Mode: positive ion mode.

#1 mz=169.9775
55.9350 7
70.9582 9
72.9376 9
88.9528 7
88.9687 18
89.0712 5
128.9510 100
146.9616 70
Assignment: Reads as inorganic or metal-containing ion. RT 3.9 min.

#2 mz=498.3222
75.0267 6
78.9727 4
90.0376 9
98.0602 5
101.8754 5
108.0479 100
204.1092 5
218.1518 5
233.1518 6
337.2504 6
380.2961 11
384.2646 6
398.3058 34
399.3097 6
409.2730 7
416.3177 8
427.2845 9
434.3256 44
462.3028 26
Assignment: Mass differences fit 2 H2O to 462.3028. Small ions: 98.0602 C5H8NO+. RT 3.9 min.

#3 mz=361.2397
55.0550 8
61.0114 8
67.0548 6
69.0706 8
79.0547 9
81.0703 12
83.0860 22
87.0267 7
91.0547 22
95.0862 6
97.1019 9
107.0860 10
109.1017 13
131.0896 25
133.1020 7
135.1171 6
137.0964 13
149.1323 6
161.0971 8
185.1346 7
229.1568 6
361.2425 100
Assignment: Candidate ion formulas, none certain: C19H37O4S+ (83% of fragment height). Top candidate: [M+H]+ of C19H36O4S. If C19H37O4S+: fragment formulas: 161.0971 C11H13O+, 149.1323 C11H17+, 137.0964 C9H13O+, 135.1171 C10H15+, 133.1020 C10H13+, 131.0896 C7H15S+, 109.1017 C8H13+, 107.0860 C8H11+, 97.1019 C7H13+, 95.0862 C7H11+, 91.0547 C7H7+, 87.0267 C4H7S+, 83.0860 C6H11+, 81.0703 C6H9+, 79.0547 C6H7+, 69.0706 C5H9+, 67.0548 C5H7+, 61.0114 C2H5S+, 55.0550 C4H7+. RT 3.9 min.

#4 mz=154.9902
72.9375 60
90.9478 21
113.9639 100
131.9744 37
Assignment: Reads as inorganic or metal-containing ion. RT 3.9 min.

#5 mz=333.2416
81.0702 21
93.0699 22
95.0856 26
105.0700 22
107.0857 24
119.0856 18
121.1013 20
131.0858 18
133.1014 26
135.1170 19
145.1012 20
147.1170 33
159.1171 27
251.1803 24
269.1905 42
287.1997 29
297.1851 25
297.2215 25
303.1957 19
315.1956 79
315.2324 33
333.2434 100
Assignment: C21H33O3+; most likely C21H32O3 as [M+H]+. No structure assigned. RT 4.0 min.
Possible structures for C21H32O3 [M+H]+ (probability): Alfaxalone, CC(=O)C1CCC2C3CCC4CC(O)CCC4(C)C3C(=O)CC12C 30% | CC(=O)C1=CCC2C3CCC4CC(O)C(O)CC4(C)C3CCC12C 13% | 21-Hydroxypregnenolone, CC12CCC(O)CC1=CCC1C2CCC2(C)C(C(=O)CO)CCC12 12% | CC(=O)C1CCC2C3CC(O)=C4CC(O)CCC4(C)C3CCC12C 8% | none of these 37%
Assigned peaks: 81.0702 C6H9+ | 93.0699 C7H9+ | 95.0856 C7H11+ | 105.0700 C8H9+ | 107.0857 C8H11+ | 119.0856 C9H11+ | 121.1013 C9H13+ | 131.0858 C10H11+ | 133.1014 C10H13+ | 135.1170 C10H15+ | 145.1012 C11H13+ | 147.1170 C11H15+ | 159.1171 C12H15+ | 251.1803 C19H23+ | 269.1905 C19H25O+ | 297.2215 C21H29O+ | 303.1957 C19H27O3+ | 315.2324 C21H31O2+ | 333.2434 C21H33O3+ precursor

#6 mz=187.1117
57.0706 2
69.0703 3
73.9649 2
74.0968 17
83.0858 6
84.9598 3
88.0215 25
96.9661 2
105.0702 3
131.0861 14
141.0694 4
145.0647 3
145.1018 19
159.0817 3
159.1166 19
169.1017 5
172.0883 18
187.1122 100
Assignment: Ion formula probably C13H15O+. RT 4.0 min.
Assigned peaks: 57.0706 C4H9+ | 69.0703 C5H9+ | 83.0858 C6H11+ | 105.0702 C8H9+ | 131.0861 C10H11+ | 141.0694 C11H9+ | 145.0647 C10H9O+ | 145.1018 C11H13+ | 159.0817 C11H11O+ | 159.1166 C12H15+ | 169.1017 C13H13+ | 172.0883 C12H12O+• | 187.1122 C13H15O+ precursor

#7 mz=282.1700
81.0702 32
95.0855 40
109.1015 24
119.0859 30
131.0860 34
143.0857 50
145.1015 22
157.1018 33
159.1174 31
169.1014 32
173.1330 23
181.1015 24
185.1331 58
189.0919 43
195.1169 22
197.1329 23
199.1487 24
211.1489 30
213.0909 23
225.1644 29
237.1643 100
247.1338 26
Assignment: C15H24NO4+; most likely C15H20O4 as [M+NH4]+. No structure assigned. RT 4.0 min.
Assigned peaks: 81.0702 C6H9+ | 95.0855 C7H11+ | 109.1015 C8H13+ | 119.0859 C9H11+ | 131.0860 C10H11+ | 143.0857 C11H11+ | 145.1015 C11H13+ | 157.1018 C12H13+ | 159.1174 C12H15+ | 169.1014 C13H13+ | 173.1330 C13H17+ | 181.1015 C14H13+ | 185.1331 C14H17+ | 189.0919 C12H13O2+ | 247.1338 C15H19O3+

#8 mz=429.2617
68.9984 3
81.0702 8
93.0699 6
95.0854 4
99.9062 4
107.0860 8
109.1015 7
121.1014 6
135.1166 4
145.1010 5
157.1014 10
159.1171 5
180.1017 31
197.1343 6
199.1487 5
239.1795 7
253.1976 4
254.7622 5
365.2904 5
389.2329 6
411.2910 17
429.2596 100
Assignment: C24H38NaO5+; most likely C24H38O5 as [M+Na]+. No structure assigned. RT 4.0 min.

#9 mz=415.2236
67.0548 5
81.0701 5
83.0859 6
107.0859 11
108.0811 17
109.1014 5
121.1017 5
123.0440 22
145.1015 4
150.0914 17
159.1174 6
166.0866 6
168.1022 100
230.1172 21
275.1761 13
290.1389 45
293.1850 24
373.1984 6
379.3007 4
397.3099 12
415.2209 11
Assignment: Ion formula probably C23H31N2O5+. RT 4.1 min.
Assigned peaks: 67.0548 C5H7+ | 81.0701 C6H9+ | 83.0859 C6H11+ | 107.0859 C8H11+ | 108.0811 C7H10N+ | 109.1014 C8H13+ | 121.1017 C9H13+ | 123.0440 C7H7O2+ | 145.1015 C11H13+ | 150.0914 C9H12NO+ | 159.1174 C12H15+ | 166.0866 C9H12NO2+ | 168.1022 C9H14NO2+ | 230.1172 C14H16NO2+ | 275.1761 C16H23N2O2+ | 290.1389 C16H20NO4+ | 415.2209 C23H31N2O5+ precursor

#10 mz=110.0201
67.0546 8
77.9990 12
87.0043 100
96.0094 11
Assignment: Likely magnesium adduct ion: MgC2H4N3O+. A better scan would help confirm this. RT 4.1 min.

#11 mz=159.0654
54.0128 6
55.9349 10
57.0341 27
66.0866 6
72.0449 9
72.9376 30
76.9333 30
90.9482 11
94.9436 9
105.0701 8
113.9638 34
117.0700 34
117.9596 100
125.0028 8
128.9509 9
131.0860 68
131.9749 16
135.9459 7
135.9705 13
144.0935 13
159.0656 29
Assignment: Ion formula probably C7H11O4+. A better scan would help confirm this. RT 4.1 min.

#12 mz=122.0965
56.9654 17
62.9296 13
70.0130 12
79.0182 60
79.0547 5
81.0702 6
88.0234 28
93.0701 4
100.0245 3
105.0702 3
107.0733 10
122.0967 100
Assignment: C8H12N+; most likely C8H11N as [M+H]+. No structure assigned. Much of the strong signal is not assigned to this ion. RT 4.1 min.

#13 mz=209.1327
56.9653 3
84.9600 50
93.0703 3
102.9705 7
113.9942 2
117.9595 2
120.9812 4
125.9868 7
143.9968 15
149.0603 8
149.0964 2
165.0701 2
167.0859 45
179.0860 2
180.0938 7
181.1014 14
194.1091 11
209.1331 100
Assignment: Ion formula probably C16H17+. RT 4.1 min.

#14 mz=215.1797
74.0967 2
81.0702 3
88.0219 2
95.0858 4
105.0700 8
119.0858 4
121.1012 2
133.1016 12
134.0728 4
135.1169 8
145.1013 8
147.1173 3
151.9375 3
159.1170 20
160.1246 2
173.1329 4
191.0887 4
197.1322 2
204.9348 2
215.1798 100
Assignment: Composition C16H23+; not identified further. A better scan would help confirm this. RT 4.1 min.
Assigned peaks: 81.0702 C6H9+ | 95.0858 C7H11+ | 105.0700 C8H9+ | 119.0858 C9H11+ | 121.1012 C9H13+ | 133.1016 C10H13+ | 135.1169 C10H15+ | 145.1013 C11H13+ | 147.1173 C11H15+ | 159.1170 C12H15+ | 173.1329 C13H17+ | 215.1798 C16H23+ precursor

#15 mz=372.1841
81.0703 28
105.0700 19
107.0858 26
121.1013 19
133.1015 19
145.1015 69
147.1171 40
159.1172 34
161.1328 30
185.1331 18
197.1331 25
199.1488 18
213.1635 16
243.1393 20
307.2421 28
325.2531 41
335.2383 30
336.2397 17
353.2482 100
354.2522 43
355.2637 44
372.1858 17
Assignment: Small ions: 161.1328 C12H17+, 159.1172 C12H15+, 147.1171 C11H15+, 145.1015 C11H13+, 133.1015 C10H13+, 121.1013 C9H13+, 107.0858 C8H11+, 105.0700 C8H9+, 81.0703 C6H9+. RT 4.1 min.

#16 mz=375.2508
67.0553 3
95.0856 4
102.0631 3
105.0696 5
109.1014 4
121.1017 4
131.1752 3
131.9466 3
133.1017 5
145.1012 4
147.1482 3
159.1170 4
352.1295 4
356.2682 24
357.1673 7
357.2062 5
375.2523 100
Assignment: Ion formula probably C21H36NaO4+. A better scan would help confirm this. RT 4.1 min.

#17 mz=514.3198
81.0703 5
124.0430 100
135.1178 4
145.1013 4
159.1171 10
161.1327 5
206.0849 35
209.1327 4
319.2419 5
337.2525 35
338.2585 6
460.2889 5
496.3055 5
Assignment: Tentatively CC(CCC(=O)NCCS(C)(=O)=O)C1CCC2C3C(O)CC4CC(O)CCC4(C)C3CC(O)C12C or a related isomer (C27H47NO6S, [M+H]+). RT 4.1 min.
Possible structures for C27H47NO6S [M+H]+ (probability): CC(CCC(=O)NCCS(C)(=O)=O)C1CCC2C3C(O)CC4CC(O)CCC4(C)C3CC(O)C12C 25% | CC(CCC(=O)NCCS(C)(=O)=O)C1CCC2C3C(O)C(O)C4CC(O)CCC4(C)C3CCC12C (in silico) 6% | none of these 69%
Assigned peaks: 81.0703 C6H9+ | 124.0430 C3H10NO2S+ | 135.1178 C10H15+ | 145.1013 C11H13+ | 159.1171 C12H15+ | 161.1327 C12H17+ | 206.0849 C8H16NO3S+ | 209.1327 C16H17+ | 319.2419 C24H31+ | 337.2525 C24H33O+ | 460.2889 C27H42NO3S+

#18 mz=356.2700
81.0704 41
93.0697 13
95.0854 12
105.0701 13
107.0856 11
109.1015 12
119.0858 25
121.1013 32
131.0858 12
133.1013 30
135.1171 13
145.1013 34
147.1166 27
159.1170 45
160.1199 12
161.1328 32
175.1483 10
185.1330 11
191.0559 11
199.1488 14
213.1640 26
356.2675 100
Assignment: Small ions: 161.1328 C12H17+, 159.1170 C12H15+, 147.1166 C11H15+, 145.1013 C11H13+, 135.1171 C10H15+, 133.1013 C10H13+, 131.0858 C10H11+, 121.1013 C9H13+, 119.0858 C9H11+, 109.1015 C8H13+, 107.0856 C8H11+, 105.0701 C8H9+, 95.0854 C7H11+, 93.0697 C7H9+, 81.0704 C6H9+. Candidate ion formulas, none certain: C22H34N3O+ (93% of fragment height). RT 4.1 min.

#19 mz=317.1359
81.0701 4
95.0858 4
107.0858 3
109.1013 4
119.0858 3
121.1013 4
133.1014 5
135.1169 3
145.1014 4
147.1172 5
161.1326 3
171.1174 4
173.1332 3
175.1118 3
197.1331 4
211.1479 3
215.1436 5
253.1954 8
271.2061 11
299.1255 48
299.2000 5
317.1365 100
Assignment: C16H22NaO5+; most likely C16H22O5 as [M+Na]+. No structure assigned. RT 4.2 min.
Assigned peaks: 81.0701 C6H9+ | 95.0858 C7H11+ | 107.0858 C8H11+ | 109.1013 C8H13+ | 119.0858 C9H11+ | 121.1013 C9H13+ | 133.1014 C10H13+ | 135.1169 C10H15+ | 145.1014 C11H13+ | 147.1172 C11H15+ | 161.1326 C12H17+ | 171.1174 C13H15+ | 173.1332 C13H17+ | 175.1118 C12H15O+ | 197.1331 C15H17+ | 215.1436 C15H19O+ | 299.1255 C16H20NaO4+ | 317.1365 C16H22NaO5+ precursor

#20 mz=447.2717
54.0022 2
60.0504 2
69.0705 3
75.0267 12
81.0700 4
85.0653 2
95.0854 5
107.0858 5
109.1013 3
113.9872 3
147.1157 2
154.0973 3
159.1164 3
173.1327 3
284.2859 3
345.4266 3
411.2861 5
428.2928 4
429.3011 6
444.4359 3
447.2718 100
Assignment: Ion formula probably C24H40NaO6+. RT 4.2 min.

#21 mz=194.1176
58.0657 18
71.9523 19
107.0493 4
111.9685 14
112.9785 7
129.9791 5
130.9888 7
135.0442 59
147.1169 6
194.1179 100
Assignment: C11H16NO2+; most likely C11H16NO2 as [M]+. No structure assigned. RT 4.2 min.
Possible structures for C11H16NO2 [M]+ (probability): (4-carboxyphenyl)methyl-trimethylazanium, C[N+](C)(C)Cc1ccc(C(=O)O)cc1 48% | (3-carboxyphenyl)methyl-trimethylazanium, C[N+](C)(C)Cc1cccc(C(=O)O)c1 3% | none of these 49%
Assigned peaks: 58.0657 C3H8N+ | 107.0493 C7H7O+ | 135.0442 C8H7O2+ | 194.1179 C11H16NO2+ precursor

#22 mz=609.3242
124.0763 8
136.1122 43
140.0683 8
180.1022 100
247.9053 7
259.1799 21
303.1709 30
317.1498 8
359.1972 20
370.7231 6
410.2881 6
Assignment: Small ions: 136.1122 C9H14N+, 124.0763 C7H10NO+. RT 4.2 min.

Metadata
Organism: Rattus norvegicus
Instrument: Q Exactive
Preparation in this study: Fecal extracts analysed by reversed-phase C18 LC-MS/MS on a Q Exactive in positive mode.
Treatment: prebiotic diet
Setting: chronic disruption of rhythms
Material: feces
Data set: ONR Primary - Rat - fecal
MassIVE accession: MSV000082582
